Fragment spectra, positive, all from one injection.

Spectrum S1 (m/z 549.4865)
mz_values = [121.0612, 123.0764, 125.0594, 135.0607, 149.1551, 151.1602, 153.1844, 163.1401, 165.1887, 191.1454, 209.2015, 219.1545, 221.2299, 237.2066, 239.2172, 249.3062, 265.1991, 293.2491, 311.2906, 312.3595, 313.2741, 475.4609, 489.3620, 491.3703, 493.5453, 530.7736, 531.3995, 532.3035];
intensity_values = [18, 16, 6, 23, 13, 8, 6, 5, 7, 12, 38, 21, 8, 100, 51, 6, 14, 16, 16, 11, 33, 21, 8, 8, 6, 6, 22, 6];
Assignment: Ion formula C35H65O4+; adduct and structure open. This scan alone may not settle the call. Retention 900 s.

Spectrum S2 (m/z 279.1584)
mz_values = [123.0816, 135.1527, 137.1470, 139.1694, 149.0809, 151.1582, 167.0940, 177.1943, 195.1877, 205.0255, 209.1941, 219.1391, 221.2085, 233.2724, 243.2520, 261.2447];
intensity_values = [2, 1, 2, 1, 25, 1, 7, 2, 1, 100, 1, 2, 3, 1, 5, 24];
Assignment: Ion formula C16H23O4+; adduct and structure open. This scan alone may not settle the call. Some main peaks are unassigned, so the spectrum may be mixed. Retention 907 s.

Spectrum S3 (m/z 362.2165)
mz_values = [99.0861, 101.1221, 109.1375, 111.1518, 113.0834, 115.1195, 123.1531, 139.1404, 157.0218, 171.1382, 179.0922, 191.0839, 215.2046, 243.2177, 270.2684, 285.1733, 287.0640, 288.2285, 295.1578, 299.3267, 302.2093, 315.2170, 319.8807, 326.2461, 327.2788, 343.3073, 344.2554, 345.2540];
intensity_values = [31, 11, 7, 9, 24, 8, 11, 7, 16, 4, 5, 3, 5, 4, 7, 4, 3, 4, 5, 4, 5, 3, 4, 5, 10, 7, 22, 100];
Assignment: Ion formula C17H32NO7+; adduct and structure open. This scan alone may not settle the call. Some main peaks are unassigned, so the spectrum may be mixed. Retention 908 s.

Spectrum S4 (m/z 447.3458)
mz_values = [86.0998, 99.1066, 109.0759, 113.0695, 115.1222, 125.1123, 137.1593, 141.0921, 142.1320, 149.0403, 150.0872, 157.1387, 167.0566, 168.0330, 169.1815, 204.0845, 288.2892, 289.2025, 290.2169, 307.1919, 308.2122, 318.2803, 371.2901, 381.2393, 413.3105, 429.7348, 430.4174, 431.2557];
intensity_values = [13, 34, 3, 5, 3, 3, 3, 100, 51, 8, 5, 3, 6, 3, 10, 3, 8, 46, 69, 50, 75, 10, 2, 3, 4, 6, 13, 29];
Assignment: Ion formula probably C28H47O4+. Some main peaks are unassigned, so the spectrum may be mixed. Retention 918 s.

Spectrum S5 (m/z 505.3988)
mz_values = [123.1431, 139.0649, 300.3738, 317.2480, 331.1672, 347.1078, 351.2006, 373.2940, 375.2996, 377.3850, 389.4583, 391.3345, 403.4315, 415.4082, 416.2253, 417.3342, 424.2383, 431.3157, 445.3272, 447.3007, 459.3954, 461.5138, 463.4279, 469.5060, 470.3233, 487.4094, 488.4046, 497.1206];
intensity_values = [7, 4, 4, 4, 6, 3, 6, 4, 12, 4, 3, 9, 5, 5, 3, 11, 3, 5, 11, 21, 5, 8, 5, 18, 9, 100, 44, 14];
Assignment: Ion formula probably C30H53N2O4+. This scan alone may not settle the call. Some main peaks are unassigned, so the spectrum may be mixed. Retention 939 s.

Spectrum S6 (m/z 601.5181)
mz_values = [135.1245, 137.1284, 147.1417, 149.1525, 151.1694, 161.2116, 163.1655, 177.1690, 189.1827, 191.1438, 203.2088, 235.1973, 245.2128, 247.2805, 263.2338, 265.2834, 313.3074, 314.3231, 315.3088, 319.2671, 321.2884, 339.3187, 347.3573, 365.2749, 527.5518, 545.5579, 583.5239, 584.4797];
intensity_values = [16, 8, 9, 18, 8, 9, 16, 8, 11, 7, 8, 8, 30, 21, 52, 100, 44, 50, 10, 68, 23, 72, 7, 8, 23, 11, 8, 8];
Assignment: Ion formula probably C39H69O4+. This scan alone may not settle the call. Some main peaks are unassigned, so the spectrum may be mixed. Retention 942 s.

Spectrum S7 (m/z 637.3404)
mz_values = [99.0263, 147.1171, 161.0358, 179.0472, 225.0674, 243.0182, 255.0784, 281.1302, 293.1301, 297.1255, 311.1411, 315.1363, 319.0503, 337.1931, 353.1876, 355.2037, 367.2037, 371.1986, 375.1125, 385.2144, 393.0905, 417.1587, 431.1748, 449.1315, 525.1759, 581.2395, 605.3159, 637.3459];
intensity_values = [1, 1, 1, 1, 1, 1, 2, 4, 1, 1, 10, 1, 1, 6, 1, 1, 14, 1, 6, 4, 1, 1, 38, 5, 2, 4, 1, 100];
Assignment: Candidate ion formulas, none certain: C34H55O7P2+ (score 0.57, explains 85%). If right, neutral C34H54O7P2, [M+H]+. Under C34H55O7P2+: fragment formulas: 431.1748 C20H33O6P2+, 375.1125 C16H25O6P2+, 367.2037 C20H32O4P+, 337.1931 C19H30O3P+, 311.1411 C16H24O4P+, 281.1302 C15H22O3P+, 255.0784 C12H16O4P+. Retention 960 s.

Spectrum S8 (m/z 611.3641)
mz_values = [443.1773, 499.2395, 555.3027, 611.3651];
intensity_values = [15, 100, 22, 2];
annotation = ["C28H28O3P+", "C32H36O3P+", "C36H44O3P+ loss of C4H8", "C40H52O3P+ (precursor)"]
Assignment: Ion formula probably C40H52O3P+. Likely class: Benzene and substituted derivatives. Retention 964 s.
Ranked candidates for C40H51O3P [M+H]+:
- CC(C)(C)c1ccc(OP(Oc2ccc(-c3ccccc3)cc2)Oc2ccc(C(C)(C)C)cc2C(C)(C)C)c(C(C)(C)C)c1 (in silico), p=0.10
- other, p=0.90

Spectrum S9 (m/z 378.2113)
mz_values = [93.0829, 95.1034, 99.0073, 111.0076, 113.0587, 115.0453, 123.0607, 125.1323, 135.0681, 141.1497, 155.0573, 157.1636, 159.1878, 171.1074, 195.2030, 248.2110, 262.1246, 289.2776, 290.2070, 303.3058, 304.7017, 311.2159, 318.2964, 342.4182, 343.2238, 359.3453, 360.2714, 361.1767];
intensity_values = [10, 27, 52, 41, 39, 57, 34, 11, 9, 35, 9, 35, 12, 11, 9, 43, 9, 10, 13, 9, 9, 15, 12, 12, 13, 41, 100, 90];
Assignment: Fragments with one fitting formula: 125.1323 C9H17+, 111.0076 C5H3O3+, 99.0073 C4H3O3+. Retention 975 s.

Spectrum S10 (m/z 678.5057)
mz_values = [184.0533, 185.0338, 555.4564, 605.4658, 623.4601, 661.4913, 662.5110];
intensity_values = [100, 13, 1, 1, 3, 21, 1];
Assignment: Ion formula C36H73NO8P+; adduct and structure open. This scan alone may not settle the call. Retention 977 s.

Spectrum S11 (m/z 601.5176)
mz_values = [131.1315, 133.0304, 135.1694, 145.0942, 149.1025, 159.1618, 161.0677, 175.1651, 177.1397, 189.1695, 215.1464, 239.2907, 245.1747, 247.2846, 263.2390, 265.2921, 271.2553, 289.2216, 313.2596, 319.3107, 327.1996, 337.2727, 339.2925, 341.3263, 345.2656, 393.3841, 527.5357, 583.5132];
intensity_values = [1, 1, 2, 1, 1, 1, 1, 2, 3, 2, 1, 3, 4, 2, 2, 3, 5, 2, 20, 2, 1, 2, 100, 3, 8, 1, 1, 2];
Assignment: Ion formula probably C39H69O4+. Retention 982 s.

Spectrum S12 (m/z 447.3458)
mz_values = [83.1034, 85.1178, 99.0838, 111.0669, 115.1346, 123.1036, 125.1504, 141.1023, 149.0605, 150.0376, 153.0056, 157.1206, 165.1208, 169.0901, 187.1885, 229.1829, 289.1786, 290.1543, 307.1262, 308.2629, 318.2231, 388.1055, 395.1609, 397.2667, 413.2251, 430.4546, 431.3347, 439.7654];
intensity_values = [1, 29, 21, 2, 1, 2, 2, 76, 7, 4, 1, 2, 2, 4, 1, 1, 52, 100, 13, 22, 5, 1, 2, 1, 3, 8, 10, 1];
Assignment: Ion formula probably C28H47O4+. Some main peaks are unassigned, so the spectrum may be mixed. Retention 983 s.

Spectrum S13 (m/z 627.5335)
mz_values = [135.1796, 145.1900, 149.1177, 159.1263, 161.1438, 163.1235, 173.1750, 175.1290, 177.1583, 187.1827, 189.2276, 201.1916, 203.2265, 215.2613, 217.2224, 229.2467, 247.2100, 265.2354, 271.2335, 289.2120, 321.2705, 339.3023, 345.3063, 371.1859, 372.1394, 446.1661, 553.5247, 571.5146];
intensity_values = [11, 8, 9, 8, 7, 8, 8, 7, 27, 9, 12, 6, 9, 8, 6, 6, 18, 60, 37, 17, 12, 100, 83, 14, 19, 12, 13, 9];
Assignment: Ion formula probably C41H71O4+. This scan alone may not settle the call. Some main peaks are unassigned, so the spectrum may be mixed. Retention 988 s.

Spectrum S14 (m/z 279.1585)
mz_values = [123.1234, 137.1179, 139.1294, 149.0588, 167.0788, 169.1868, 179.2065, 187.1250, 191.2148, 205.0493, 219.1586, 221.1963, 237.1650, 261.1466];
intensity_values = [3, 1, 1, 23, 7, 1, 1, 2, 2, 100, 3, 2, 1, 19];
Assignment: Ion formula C16H23O4+; adduct and structure open. This scan alone may not settle the call. Some main peaks are unassigned, so the spectrum may be mixed. Retention 989 s.

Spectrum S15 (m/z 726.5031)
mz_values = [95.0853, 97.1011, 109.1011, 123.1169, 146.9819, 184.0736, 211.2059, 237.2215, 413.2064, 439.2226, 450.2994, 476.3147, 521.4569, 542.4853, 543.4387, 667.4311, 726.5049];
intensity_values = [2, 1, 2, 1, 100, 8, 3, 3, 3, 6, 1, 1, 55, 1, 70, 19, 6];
annotation = ["", "", "", "", "C2H5NaO4P+", "", "", "", "", "C21H37NaO6P+", "", "", "C33H61O4+", "", "", "C35H65NaO8P+ loss of C3H9N", "C38H74NNaO8P+ (precursor)"]
Assignment: Likely formula C38H74NO8P ([M+Na]+, ion C38H74NNaO8P+). Likely class: Glycerophospholipids. Retention 991 s.

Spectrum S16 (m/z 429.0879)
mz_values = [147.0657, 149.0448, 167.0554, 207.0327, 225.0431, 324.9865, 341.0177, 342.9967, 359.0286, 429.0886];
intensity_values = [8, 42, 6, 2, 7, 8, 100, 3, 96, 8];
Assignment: Reads as siloxane background ion. Retention 996 s.

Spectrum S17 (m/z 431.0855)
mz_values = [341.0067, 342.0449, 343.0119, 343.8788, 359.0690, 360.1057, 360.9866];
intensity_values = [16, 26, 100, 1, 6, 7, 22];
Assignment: Candidate ion formulas, none certain: C15H19N4O9S+ (score 0.21, explains 63%). Retention 998 s.

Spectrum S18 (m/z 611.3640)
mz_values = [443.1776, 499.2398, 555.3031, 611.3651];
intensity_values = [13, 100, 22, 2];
annotation = ["C28H28O3P+", "C32H36O3P+", "C36H44O3P+ loss of C4H8", "C40H52O3P+ (precursor)"]
Assignment: Ion formula probably C40H52O3P+. Likely class: Benzene and substituted derivatives. Retention 1005 s.
Ranked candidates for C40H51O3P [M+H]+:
- CC(C)(C)c1ccc(OP(Oc2ccc(-c3ccccc3)cc2)Oc2ccc(C(C)(C)C)cc2C(C)(C)C)c(C(C)(C)C)c1 (in silico), p=0.10
- other, p=0.90

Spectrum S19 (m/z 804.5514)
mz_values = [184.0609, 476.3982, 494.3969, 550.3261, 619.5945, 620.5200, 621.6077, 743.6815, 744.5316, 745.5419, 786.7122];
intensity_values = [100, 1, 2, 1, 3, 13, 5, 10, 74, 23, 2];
annotation = ["C8H10NO4+", "", "", "", "", "C45H66N+", "", "", "C44H75NO6P+ loss of C2H4O2", "C44H76NO6P+•", ""]
Assignment: Likely the lipid PC 38:7 (C46H78NO8P, [M+H]+). This scan alone may not settle the call. Retention 1019 s.

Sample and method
Species: Homo sapiens
Instrument: LTQ Orbitrap Velos
Study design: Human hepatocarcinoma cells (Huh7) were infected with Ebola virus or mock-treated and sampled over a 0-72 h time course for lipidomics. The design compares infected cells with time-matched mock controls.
This injection: extract: chloroform/methanol lipid phase (MPLEx); material: hepatocarcinoma cell line cells; treatment: mock infection (no virus); time: 72 h; method: lipidomics LC-MS/MS positive mode, LTQ Orbitrap Velos
Data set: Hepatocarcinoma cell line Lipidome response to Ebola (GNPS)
Tags: omics, lipidomics, Ebola
